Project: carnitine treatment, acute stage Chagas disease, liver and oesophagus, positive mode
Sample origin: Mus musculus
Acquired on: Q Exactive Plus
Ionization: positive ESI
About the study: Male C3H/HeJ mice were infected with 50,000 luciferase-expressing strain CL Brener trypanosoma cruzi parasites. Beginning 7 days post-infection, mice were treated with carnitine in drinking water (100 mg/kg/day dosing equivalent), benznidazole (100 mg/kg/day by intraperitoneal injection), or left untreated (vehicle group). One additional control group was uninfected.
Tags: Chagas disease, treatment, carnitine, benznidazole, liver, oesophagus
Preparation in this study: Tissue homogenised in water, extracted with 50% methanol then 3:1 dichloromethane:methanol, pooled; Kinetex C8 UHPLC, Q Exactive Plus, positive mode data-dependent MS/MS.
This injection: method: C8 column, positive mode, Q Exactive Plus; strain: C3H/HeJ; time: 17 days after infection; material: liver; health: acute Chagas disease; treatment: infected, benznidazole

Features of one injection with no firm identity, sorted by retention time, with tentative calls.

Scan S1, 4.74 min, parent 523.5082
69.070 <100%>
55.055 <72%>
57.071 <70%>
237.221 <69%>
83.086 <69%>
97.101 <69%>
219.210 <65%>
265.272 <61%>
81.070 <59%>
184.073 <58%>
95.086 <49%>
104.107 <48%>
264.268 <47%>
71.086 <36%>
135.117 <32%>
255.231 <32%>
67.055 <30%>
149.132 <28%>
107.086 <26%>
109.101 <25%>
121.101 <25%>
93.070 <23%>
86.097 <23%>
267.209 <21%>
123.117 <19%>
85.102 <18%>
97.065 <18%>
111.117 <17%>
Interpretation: By mass alone: 149.132 C11H17+, 135.117 C10H15+, 123.117 C9H15+, 121.101 C9H13+, 111.117 C8H15+, 109.101 C8H13+, 107.086 C8H11+, 104.107 C5H14NO+, 97.101 C7H13+, 97.065 C6H9O+, 95.086 C7H11+, 93.070 C7H9+, 86.097 C5H12N+, 85.102 C6H13+, 83.086 C6H11+, 81.070 C6H9+, 71.086 C5H11+, 69.070 C5H9+, 67.055 C5H7+, 57.071 C4H9+, 55.055 C4H7+.

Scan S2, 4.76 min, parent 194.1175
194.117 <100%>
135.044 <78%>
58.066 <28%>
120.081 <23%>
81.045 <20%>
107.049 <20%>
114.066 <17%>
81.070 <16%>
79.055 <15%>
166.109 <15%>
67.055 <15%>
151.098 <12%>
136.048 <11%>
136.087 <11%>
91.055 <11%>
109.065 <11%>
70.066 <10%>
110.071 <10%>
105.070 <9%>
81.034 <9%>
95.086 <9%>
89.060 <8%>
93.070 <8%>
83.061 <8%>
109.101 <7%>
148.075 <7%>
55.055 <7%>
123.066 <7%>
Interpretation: Ion C11H16NO2+, likely [M+H]+ of C11H15NO2; structure open.
Annotated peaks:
194.117: precursor
148.075: C9H10NO+ (C2H6O lost)
135.044: C8H7O2+ (C3H9N lost)
120.081: C8H10N+ (C3H6O2 lost)
109.101: C8H13+ (C3H3NO2 lost)
109.065: C7H9O+ (C4H7NO lost)
107.049: C7H7O+ (C4H9NO lost)
105.070: C8H9+ (C3H7NO2 lost)
95.086: C7H11+ (C4H5NO2 lost)
93.070: C7H9+ (C4H7NO2 lost)
91.055: C7H7+ (C4H9NO2 lost)
81.070: C6H9+ (C5H7NO2 lost)
81.034: C5H5O+ (C6H11NO lost)
79.055: C6H7+ (C5H9NO2 lost)
70.066: C4H8N+ (C7H8O2 lost)
67.055: C5H7+ (C6H9NO2 lost)
58.066: C3H8N+ (C8H8O2 lost)
55.055: C4H7+ (C7H9NO2 lost)

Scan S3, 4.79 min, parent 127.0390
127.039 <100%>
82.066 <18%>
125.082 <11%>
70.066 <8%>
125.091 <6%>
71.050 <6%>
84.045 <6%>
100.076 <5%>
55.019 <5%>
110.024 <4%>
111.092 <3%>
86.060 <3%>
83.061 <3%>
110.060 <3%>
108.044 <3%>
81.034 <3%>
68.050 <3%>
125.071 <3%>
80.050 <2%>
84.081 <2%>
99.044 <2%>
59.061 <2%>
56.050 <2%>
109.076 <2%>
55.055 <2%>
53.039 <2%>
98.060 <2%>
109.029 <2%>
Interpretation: Precursor loses H2O to 109.029, CO to 99.044, CH2O2 to 81.034, C2H2O3 to 53.039. By mass alone: 109.029 C6H5O2+, 99.044 C5H7O2+, 81.034 C5H5O+, 71.050 C4H7O+, 55.055 C4H7+, 55.019 C3H3O+, 53.039 C4H5+.

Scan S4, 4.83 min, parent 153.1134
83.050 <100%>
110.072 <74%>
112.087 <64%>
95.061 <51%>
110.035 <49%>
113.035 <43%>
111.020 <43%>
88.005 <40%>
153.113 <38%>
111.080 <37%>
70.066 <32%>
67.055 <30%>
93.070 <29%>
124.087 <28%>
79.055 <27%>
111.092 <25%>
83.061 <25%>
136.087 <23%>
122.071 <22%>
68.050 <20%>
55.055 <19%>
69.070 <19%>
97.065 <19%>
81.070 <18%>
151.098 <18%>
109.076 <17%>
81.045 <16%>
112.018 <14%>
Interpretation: Ion formula C7H13N4+; adduct and structure open.
Annotated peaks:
153.113: precursor
136.087: C7H10N3+ (NH3 lost)
124.087: C6H10N3+ (CH3N lost)
122.071: C6H8N3+ (CH5N lost)
112.087: C5H10N3+ (C2H3N lost)
111.092: C6H11N2+ (CH2N2 lost)
110.072: C5H8N3+ (C2H5N lost)
109.076: C6H9N2+ (CH4N2 lost)
95.061: C5H7N2+ (C2H6N2 lost)
83.061: C4H7N2+ (C3H6N2 lost)
81.045: C4H5N2+ (C3H8N2 lost)
70.066: C4H8N+ (C3H5N3 lost)
69.070: C5H9+ (C2H4N4 lost)
68.050: C4H6N+ (C3H7N3 lost)
67.055: C5H7+ (C2H6N4 lost)
55.055: C4H7+ (C3H6N4 lost)

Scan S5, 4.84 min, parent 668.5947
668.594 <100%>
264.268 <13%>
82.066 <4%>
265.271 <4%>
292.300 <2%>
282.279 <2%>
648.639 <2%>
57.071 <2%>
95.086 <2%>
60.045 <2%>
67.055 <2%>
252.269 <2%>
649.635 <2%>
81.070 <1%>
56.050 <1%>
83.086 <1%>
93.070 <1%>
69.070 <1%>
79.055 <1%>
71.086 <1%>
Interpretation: Tentatively the lipid Cer 42:3;O2 (C42H79NO3, [M+Na]+). This scan alone may not settle the call.
Annotated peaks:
668.594: precursor
292.300: C20H38N+
282.279: C18H36NO+
264.268: C18H34N+
252.269: C17H34N+
95.086: C7H11+
93.070: C7H9+
83.086: C6H11+
82.066: C5H8N+
81.070: C6H9+
79.055: C6H7+
71.086: C5H11+
69.070: C5H9+
67.055: C5H7+
60.045: C2H6NO+
57.071: C4H9+
56.050: C3H6N+

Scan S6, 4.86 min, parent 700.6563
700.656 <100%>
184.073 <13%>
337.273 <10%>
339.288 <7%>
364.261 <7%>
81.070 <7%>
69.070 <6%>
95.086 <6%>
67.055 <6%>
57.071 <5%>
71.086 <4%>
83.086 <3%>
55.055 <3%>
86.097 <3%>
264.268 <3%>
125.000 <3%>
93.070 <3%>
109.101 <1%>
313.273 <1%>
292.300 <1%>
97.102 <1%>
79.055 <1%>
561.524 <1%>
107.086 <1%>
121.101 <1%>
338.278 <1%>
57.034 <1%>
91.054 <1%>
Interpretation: By mass alone: 121.101 C9H13+, 109.101 C8H13+, 107.086 C8H11+, 97.102 C7H13+, 95.086 C7H11+, 93.070 C7H9+, 91.054 C7H7+, 86.097 C5H12N+, 83.086 C6H11+, 81.070 C6H9+, 79.055 C6H7+, 71.086 C5H11+, 69.070 C5H9+, 67.055 C5H7+, 57.071 C4H9+, 57.034 C3H5O+, 55.055 C4H7+.

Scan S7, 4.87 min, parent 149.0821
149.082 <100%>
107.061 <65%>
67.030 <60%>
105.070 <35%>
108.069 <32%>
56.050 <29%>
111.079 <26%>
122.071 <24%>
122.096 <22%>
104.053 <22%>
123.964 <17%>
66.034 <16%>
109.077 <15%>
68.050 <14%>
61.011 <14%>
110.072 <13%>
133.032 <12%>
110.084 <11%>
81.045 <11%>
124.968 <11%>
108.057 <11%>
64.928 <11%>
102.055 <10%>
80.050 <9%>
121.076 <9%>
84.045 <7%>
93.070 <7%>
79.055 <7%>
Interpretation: Ion C7H9N4+, likely [M+H]+ of C7H8N4; structure open.
Annotated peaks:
149.082: precursor
122.071: C6H8N3+ (HCN lost)
110.072: C5H8N3+ (C2HN lost)
109.077: C6H9N2+ (CN2 lost)
108.069: C6H8N2+•
108.057: C5H6N3+ (C2H3N lost)
107.061: C6H7N2+ (CH2N2 lost)
81.045: C4H5N2+ (C3H4N2 lost)
80.050: C5H6N+ (C2H3N3 lost)
68.050: C4H6N+ (C3H3N3 lost)
67.030: C3H3N2+ (C4H6N2 lost)
66.034: C4H4N+ (C3H5N3 lost)
56.050: C3H6N+ (C4H3N3 lost)
Chance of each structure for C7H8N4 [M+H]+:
(4,6-Dimethylpyrimidin-2-yl)cyanamide, Cc1cc(C)nc(NC#N)n1, p=0.12
5,7-dimethyl-[1,2,4]triazolo[1,5-a]pyrimidine, Cc1cc(C)n2ncnc2n1, p=0.05
(2,6-dimethylpyrimidin-4-yl)cyanamide, Cc1cc(NC#N)nc(C)n1, p=0.04
not listed, p=0.79

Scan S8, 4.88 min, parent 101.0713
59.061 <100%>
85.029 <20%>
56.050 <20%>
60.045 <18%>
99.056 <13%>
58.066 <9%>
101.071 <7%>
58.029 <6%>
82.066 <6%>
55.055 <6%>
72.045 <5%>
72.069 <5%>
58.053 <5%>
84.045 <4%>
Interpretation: Ion C4H9N2O+, likely [M+H]+ of C4H8N2O; structure open.
Annotated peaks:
101.071: precursor
84.045: C4H6NO+ (NH3 lost)
72.045: C3H6NO+ (CH3N lost)
60.045: C2H6NO+ (C2H3N lost)
59.061: C2H7N2+ (C2H2O lost)
58.066: C3H8N+ (HNCO lost)
58.029: C2H4NO+ (C2H5N lost)
56.050: C3H6N+ (CH3NO lost)

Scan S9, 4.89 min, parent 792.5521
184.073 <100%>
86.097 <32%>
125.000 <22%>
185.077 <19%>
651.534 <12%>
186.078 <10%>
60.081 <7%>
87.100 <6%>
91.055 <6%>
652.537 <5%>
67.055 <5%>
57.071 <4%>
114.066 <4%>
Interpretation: Tentative composition C45H79NO8P+. Likely class: Glycerophospholipids.
Annotated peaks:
184.073: C5H15NO4P+
125.000: C2H6O4P+
91.055: C7H7+
86.097: C5H12N+
67.055: C5H7+
60.081: C3H10N+
57.071: C4H9+

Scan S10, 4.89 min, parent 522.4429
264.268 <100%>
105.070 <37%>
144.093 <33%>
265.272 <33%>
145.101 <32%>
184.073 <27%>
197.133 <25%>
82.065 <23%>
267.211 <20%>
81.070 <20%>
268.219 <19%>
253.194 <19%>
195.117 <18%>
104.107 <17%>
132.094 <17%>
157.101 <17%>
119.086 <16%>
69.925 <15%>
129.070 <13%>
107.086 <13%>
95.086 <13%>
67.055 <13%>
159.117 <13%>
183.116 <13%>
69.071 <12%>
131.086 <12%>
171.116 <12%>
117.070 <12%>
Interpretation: Formula candidates: C32H61NO2P+, score 0.08. By mass alone: 171.116 C13H15+, 159.117 C12H15+, 145.101 C11H13+, 131.086 C10H11+, 129.070 C10H9+, 119.086 C9H11+, 117.070 C9H9+, 107.086 C8H11+, 105.070 C8H9+, 104.107 C5H14NO+, 95.086 C7H11+, 82.065 C5H8N+, 81.070 C6H9+, 69.071 C5H9+, 67.055 C5H7+.

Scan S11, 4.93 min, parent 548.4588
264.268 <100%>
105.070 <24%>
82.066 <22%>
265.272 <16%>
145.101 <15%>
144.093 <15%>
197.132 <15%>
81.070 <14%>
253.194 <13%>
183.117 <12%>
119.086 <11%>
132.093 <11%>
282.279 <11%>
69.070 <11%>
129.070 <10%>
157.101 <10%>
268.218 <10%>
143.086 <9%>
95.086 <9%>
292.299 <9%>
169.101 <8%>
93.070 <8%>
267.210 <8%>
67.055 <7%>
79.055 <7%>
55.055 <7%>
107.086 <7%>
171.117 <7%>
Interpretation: Formula candidates: C34H63NO2P+, score 0.10. By mass alone: 171.117 C13H15+, 169.101 C13H13+, 157.101 C12H13+, 145.101 C11H13+, 143.086 C11H11+, 129.070 C10H9+, 119.086 C9H11+, 107.086 C8H11+, 105.070 C8H9+, 95.086 C7H11+, 93.070 C7H9+, 82.066 C5H8N+, 81.070 C6H9+, 79.055 C6H7+, 69.070 C5H9+, 67.055 C5H7+, 55.055 C4H7+.

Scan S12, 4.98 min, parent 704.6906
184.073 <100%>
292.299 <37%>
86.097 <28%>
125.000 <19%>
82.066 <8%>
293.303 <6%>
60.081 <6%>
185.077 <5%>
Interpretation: By mass alone: 86.097 C5H12N+, 82.066 C5H8N+, 60.081 C3H10N+.

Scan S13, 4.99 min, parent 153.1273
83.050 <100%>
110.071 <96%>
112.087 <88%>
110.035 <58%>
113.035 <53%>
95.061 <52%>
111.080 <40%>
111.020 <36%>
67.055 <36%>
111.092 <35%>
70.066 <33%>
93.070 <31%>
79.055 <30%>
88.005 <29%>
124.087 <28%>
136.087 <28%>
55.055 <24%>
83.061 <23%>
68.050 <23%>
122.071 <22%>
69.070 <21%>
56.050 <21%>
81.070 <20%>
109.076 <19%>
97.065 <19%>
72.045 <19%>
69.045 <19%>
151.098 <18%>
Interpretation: Precursor loses C3H6 to 111.080, C4H8 to 97.065. By mass alone: 124.087 C6H10N3+, 112.087 C5H10N3+, 111.092 C6H11N2+, 110.071 C5H8N3+, 109.076 C6H9N2+, 97.065 C6H9O+, 95.061 C5H7N2+, 93.070 C7H9+, 83.061 C4H7N2+, 83.050 C5H7O+, 81.070 C6H9+, 79.055 C6H7+, 69.070 C5H9+, 67.055 C5H7+, 55.055 C4H7+.

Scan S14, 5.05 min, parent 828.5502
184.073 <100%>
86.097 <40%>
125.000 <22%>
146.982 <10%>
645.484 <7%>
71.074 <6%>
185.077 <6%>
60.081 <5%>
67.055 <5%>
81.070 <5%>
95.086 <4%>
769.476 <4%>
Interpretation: Tentative composition C46H80NNaO8P+. Likely class: Glycerophospholipids.
Annotated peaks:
769.476: C43H71NaO8P+ (C3H9N lost)
146.982: C2H5NaO4P+
95.086: C7H11+
86.097: C5H12N+
81.070: C6H9+
67.055: C5H7+
60.081: C3H10N+

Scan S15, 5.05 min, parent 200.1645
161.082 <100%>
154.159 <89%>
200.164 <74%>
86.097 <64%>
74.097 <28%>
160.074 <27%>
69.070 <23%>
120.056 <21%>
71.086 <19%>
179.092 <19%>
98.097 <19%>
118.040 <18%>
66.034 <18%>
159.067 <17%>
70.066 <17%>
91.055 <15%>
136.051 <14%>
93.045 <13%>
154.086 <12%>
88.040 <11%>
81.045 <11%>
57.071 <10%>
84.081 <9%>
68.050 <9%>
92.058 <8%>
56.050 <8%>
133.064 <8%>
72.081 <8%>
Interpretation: Ion C11H22NO2+, likely [M+H]+ of C11H21NO2; structure open.
Annotated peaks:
200.164: precursor
154.159: C10H20N+ (CH2O2 lost)
98.097: C6H12N+ (C5H10O2 lost)
91.055: C7H7+ (C4H15NO2 lost)
88.040: C3H6NO2+ (C8H16 lost)
86.097: C5H12N+ (C6H10O2 lost)
84.081: C5H10N+ (C6H12O2 lost)
74.097: C4H12N+ (C7H10O2 lost)
72.081: C4H10N+ (C7H12O2 lost)
71.086: C5H11+ (C6H11NO2 lost)
70.066: C4H8N+ (C7H14O2 lost)
69.070: C5H9+ (C6H13NO2 lost)
68.050: C4H6N+ (C7H16O2 lost)
66.034: C4H4N+ (C7H18O2 lost)
57.071: C4H9+ (C7H13NO2 lost)
56.050: C3H6N+ (C8H16O2 lost)
